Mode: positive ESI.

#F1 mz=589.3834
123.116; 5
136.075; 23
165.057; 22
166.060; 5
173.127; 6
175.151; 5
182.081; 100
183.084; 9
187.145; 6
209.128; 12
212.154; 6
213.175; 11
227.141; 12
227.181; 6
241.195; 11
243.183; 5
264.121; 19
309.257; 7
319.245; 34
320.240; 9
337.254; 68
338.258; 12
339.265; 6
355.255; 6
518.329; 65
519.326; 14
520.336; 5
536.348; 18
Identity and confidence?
[M+NH4]+ of C33H49NO7; probably Tyr-CA, CC(CCC(=O)NC(Cc1ccc(O)cc1)C(=O)O)C1CCC2C3C(O)CC4CC(O)CCC4(C)C3CC(O)C12C or a near isomer. Likely class: Steroids and steroid derivatives. (p = 0.89). It comes off at 303 s.
Peak formulas, by exact mass: 518.329 = C33H44NO4+ loss of H9NO3; 355.255 = C19H35N2O4+; 309.257 = C23H33+; 264.121 = C14H18NO4+; 241.195 = C18H25+; 227.181 = C17H23+; 209.128 = C11H17N2O2+; 187.145 = C9H19N2O2+; 182.081 = C9H12NO3+; 173.127 = C8H17N2O2+; 136.075 = C8H10NO+; 123.116 = C9H15+
Possible structures for C33H49NO7 [M+NH4]+ (probability): 0.23 Tyr-CA, CC(CCC(=O)NC(Cc1ccc(O)cc1)C(=O)O)C1CCC2C3C(O)CC4CC(O)CCC4(C)C3CC(O)C12C; 0.77 other

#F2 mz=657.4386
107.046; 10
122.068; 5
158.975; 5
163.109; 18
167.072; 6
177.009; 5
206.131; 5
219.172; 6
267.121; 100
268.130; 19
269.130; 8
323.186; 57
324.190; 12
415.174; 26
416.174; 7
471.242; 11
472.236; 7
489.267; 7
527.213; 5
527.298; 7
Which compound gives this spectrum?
Tentatively CC(C)(C)c1cc(CCC(=O)OCC(CO)(CO)COC(=O)CCc2cc(C(C)(C)C)c(O)c(C(C)(C)C)c2)cc(C(C)(C)C)c1O (C39H60O8, [M+H]+). Likely class: Benzene and substituted derivatives. (p = 0.62). It comes off at 500 s.
Peak formulas, by exact mass: 527.298 = C31H43O7+; 471.242 = C27H35O7+; 415.174 = C23H27O7+; 323.186 = C18H27O5+; 267.121 = C14H19O5+; 219.172 = C15H23O+; 167.072 = C9H11O3+
Possible structures for C39H60O8 [M+H]+ (probability): 0.62 CC(C)(C)c1cc(CCC(=O)OCC(CO)(CO)COC(=O)CCc2cc(C(C)(C)C)c(O)c(C(C)(C)C)c2)cc(C(C)(C)C)c1O; 0.07 CC(C)(C)c1cc(CCC(=O)OCC(C)(COC(=O)CCc2cc(C(C)(C)C)c(O)c(C(C)(C)C)c2)C(O)O)cc(C(C)(C)C)c1O; 0.31 other

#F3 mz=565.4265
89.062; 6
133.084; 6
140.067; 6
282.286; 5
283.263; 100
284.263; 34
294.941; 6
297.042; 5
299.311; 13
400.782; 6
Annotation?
[M+H]+ of C30H60O9; a weak lead is CCCCCCCCCCCCCCCC(=O)OCCOCCOCCOCCOCCOCCOCCO or something close to it. (p = 0.52). It comes off at 514 s.
Peak formulas, by exact mass: 283.263 = C18H35O2+; 133.084 = C6H13O3+
Possible structures for C30H60O9 [M+H]+ (probability): 0.52 CCCCCCCCCCCCCCCC(=O)OCCOCCOCCOCCOCCOCCOCCO; 0.03 CCCCCCCCC(CCCCCC)C(=O)OCCOCCOCCOCCOCCOCCOCCO (in silico); 0.45 other

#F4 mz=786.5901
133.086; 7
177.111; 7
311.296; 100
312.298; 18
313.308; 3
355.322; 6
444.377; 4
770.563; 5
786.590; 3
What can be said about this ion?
[M+NH4]+ of C40H80O13; a weak lead is CCCCCCCCCCCCCCCCCC(=O)OCCOCCOCCOCCOCCOCCOCCOCCOCCOCCOCCO or something close to it. (p = 0.64). It comes off at 549 s.
Peak formulas, by exact mass: 786.590 = C40H84NO13+ (precursor); 770.563 = C39H80NO13+ loss of CH4; 311.296 = C20H39O2+; 177.111 = C8H17O4+; 133.086 = C6H13O3+
Possible structures for C40H80O13 [M+NH4]+ (probability): 0.64 CCCCCCCCCCCCCCCCCC(=O)OCCOCCOCCOCCOCCOCCOCCOCCOCCOCCOCCO; 0.36 other

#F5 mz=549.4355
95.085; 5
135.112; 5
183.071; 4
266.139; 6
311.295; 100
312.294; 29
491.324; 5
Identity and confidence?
Best ion formula, uncertain: C30H61O8+. Another ion of the same compound would help confirm this. (p = 0.89). It comes off at 564 s.
Peak formulas, by exact mass: 311.295 = C20H39O2+; 95.085 = C7H11+

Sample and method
Mass spectrometer: maXis
Time: 1 h
Treatment: Tyrosocholic acid
Setting: bioreactor
Dataset: Bile Acid Bioreactor Samples
